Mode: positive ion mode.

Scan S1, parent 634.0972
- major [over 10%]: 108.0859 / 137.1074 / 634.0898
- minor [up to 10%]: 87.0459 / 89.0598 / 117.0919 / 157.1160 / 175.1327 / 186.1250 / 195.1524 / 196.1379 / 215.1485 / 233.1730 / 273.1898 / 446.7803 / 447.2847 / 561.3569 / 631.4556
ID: Fragments with one fitting formula: 137.1074 C8H13N2+, 117.0919 C6H13O2+, 89.0598 C4H9O2+. Often a marker: 89.0598 (polyethylene glycol unit); isomers are possible. No confident formula. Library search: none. tR 518 s.

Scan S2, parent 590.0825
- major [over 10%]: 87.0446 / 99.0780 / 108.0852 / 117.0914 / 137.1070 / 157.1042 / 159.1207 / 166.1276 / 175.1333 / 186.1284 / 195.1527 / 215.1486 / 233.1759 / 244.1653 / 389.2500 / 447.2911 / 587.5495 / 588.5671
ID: Fragments with one fitting formula: 137.1070 C8H13N2+, 117.0914 C6H13O2+, 87.0446 C4H7O2+. No confident formula. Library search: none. tR 525 s.

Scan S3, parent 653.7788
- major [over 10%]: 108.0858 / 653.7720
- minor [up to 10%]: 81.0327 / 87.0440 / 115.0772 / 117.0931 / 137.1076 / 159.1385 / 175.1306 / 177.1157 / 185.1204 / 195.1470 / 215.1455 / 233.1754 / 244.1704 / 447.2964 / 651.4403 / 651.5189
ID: Fragments with one fitting formula: 159.1385 C9H19O2+, 137.1076 C8H13N2+, 87.0440 C4H7O2+. No confident formula. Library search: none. tR 527 s.

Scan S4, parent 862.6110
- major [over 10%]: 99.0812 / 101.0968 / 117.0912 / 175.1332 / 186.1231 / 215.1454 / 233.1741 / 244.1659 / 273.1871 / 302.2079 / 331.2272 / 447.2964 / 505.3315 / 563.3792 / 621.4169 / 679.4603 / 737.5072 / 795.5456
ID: Fragments with one fitting formula: 117.0912 C6H13O2+, 101.0968 C6H13O+, 99.0812 C6H11O+. No confident formula. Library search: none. tR 527 s.

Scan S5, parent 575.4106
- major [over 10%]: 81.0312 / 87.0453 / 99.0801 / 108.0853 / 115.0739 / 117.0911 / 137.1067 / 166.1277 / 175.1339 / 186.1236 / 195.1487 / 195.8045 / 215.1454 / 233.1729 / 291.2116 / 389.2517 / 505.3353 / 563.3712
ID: Fragments with one fitting formula: 117.0911 C6H13O2+. No confident formula. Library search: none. tR 530 s.

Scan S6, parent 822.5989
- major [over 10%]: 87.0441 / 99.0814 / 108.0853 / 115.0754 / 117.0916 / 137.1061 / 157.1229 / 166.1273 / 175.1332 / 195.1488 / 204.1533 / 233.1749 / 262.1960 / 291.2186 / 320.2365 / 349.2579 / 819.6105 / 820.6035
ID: Best ion formula, uncertain: C47H85NO8P+. tR 518 s.
Peaks:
m/z 291.2186 C18H29NO2+•
m/z 233.1749 C12H25O4+
m/z 175.1332 C9H19O3+
m/z 157.1229 C9H17O2+
m/z 117.0916 C6H13O2+
m/z 115.0754 C6H11O2+
m/z 99.0814 C6H11O+
m/z 87.0441 C4H7O2+

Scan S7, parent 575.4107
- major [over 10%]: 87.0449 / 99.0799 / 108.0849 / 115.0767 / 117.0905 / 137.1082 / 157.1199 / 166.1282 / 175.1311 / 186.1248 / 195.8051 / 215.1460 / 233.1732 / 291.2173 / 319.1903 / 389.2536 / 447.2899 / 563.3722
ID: Fragments with one fitting formula: 137.1082 C8H13N2+, 87.0449 C4H7O2+. No confident formula. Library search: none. tR 528 s.

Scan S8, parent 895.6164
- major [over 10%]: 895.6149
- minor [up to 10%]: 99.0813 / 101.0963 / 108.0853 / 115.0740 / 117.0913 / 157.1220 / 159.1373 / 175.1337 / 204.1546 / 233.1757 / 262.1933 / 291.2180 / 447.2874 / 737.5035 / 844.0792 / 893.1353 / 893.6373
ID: Fragments with one fitting formula: 117.0913 C6H13O2+, 101.0963 C6H13O+, 99.0813 C6H11O+. No confident formula. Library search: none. tR 523 s.

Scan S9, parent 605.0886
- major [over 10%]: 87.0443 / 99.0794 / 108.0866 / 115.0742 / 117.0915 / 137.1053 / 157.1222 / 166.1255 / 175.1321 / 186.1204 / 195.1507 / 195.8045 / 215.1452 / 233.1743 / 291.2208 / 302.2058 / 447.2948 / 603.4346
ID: Fragments with one fitting formula: 117.0915 C6H13O2+, 87.0443 C4H7O2+. No confident formula. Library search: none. tR 522 s.

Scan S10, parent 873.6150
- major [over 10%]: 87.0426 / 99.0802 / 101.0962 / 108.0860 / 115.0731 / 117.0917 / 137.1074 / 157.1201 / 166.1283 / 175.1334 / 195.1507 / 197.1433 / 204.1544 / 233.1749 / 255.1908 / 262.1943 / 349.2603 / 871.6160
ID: Fragments with one fitting formula: 137.1074 C8H13N2+, 117.0917 C6H13O2+, 101.0962 C6H13O+. No confident formula. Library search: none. tR 525 s.

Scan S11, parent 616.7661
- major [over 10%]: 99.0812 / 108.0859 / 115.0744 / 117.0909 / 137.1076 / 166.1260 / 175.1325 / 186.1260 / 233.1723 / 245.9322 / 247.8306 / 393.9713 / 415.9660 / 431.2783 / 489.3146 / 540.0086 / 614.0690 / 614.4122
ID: Fragments with one fitting formula: 137.1076 C8H13N2+, 99.0812 C6H11O+. No confident formula. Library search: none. tR 532 s.

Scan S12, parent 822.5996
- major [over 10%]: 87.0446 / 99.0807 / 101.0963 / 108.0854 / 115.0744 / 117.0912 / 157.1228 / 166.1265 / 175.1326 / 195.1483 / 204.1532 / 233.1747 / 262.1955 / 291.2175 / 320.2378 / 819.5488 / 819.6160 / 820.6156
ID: Best ion formula, uncertain: C47H85NO8P+. tR 517 s.
Peaks:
m/z 320.2378 C23H30N+
m/z 291.2175 C15H31O5+
m/z 233.1747 C12H25O4+
m/z 175.1326 C9H19O3+
m/z 157.1228 C9H17O2+
m/z 117.0912 C6H13O2+
m/z 101.0963 C6H13O+
m/z 99.0807 C6H11O+
m/z 87.0446 C4H7O2+

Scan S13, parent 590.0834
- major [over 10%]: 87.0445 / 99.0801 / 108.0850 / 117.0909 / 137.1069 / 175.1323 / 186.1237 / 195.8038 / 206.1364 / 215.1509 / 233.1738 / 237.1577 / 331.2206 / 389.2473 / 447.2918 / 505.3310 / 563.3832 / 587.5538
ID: Fragments with one fitting formula: 137.1069 C8H13N2+, 87.0445 C4H7O2+. No confident formula. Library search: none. tR 525 s.

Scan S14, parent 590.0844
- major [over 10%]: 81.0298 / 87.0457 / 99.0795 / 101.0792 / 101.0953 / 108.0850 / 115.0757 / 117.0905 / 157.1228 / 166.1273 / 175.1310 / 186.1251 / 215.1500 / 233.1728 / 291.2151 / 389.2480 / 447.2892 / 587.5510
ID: Fragments with one fitting formula: 157.1228 C9H17O2+, 115.0757 C6H11O2+. No confident formula. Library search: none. tR 524 s.

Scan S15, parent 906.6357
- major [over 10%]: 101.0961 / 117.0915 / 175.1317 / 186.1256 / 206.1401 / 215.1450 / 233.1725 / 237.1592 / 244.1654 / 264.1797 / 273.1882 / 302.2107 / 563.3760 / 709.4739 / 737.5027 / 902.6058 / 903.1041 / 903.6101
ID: Fragments with one fitting formula: 117.0915 C6H13O2+, 101.0961 C6H13O+. No confident formula. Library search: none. tR 520 s.

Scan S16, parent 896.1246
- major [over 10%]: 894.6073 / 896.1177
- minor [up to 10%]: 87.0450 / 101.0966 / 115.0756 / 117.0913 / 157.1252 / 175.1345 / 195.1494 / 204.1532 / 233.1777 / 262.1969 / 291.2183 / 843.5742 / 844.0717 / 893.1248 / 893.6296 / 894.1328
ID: Fragments with one fitting formula: 117.0913 C6H13O2+, 115.0756 C6H11O2+, 101.0966 C6H13O+. No confident formula. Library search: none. tR 521 s.

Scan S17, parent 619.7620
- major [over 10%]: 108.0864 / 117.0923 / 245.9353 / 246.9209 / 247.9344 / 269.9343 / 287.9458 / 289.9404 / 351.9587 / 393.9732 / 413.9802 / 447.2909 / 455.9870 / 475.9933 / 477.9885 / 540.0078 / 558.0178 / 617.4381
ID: No confident formula. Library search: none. tR 519 s.

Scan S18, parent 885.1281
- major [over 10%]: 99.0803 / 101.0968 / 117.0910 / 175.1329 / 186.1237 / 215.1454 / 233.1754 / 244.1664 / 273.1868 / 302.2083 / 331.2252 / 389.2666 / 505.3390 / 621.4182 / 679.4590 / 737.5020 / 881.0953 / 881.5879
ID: Fragments with one fitting formula: 117.0910 C6H13O2+, 101.0968 C6H13O+. No confident formula. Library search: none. tR 525 s.

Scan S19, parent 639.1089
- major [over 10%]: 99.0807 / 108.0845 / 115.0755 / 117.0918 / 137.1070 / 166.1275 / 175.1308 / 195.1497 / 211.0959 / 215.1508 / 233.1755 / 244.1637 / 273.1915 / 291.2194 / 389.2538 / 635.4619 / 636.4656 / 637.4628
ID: Fragments with one fitting formula: 137.1070 C8H13N2+, 117.0918 C6H13O2+, 115.0755 C6H11O2+, 99.0807 C6H11O+. No confident formula. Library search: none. tR 528 s.

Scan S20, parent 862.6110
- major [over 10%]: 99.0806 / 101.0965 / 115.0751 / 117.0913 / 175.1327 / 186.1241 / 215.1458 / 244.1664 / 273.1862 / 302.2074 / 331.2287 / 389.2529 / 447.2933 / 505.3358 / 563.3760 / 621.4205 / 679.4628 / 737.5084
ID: Fragments with one fitting formula: 117.0913 C6H13O2+, 101.0965 C6H13O+, 99.0806 C6H11O+. No confident formula. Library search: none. tR 528 s.

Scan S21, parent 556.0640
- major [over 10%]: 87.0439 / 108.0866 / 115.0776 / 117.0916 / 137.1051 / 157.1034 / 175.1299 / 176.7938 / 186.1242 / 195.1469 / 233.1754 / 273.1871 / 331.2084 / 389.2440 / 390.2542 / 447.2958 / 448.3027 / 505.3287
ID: Fragments with one fitting formula: 117.0916 C6H13O2+, 87.0439 C4H7O2+. No confident formula. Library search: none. tR 519 s.

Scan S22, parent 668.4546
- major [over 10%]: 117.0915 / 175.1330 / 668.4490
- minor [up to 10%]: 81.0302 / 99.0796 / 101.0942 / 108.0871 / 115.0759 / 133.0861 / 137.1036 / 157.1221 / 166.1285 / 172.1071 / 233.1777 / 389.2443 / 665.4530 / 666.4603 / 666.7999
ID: Fragments with one fitting formula: 133.0861 C6H13O3+, 117.0915 C6H13O2+, 115.0759 C6H11O2+. Often a marker: 133.0861 (polyethylene glycol unit); isomers are possible. No confident formula. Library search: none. tR 526 s.

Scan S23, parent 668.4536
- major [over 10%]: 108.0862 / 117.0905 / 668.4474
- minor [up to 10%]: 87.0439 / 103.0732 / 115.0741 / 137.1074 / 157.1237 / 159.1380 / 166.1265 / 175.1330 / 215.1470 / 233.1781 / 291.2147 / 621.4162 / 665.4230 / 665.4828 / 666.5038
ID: Fragments with one fitting formula: 159.1380 C9H19O2+, 137.1074 C8H13N2+, 87.0439 C4H7O2+. No confident formula. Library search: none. tR 525 s.

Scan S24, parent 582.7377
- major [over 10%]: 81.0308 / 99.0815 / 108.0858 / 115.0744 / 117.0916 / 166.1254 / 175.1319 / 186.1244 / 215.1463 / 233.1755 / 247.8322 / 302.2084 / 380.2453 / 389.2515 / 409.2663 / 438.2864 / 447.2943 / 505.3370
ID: Fragments with one fitting formula: 117.0916 C6H13O2+. No confident formula. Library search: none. tR 529 s.

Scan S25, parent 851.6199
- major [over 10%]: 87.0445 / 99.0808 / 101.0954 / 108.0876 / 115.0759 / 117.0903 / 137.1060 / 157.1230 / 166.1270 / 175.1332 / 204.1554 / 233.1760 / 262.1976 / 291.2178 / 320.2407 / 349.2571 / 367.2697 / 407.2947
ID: Fragments with one fitting formula: 157.1230 C9H17O2+, 115.0759 C6H11O2+, 99.0808 C6H11O+, 87.0445 C4H7O2+. No confident formula. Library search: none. tR 527 s.
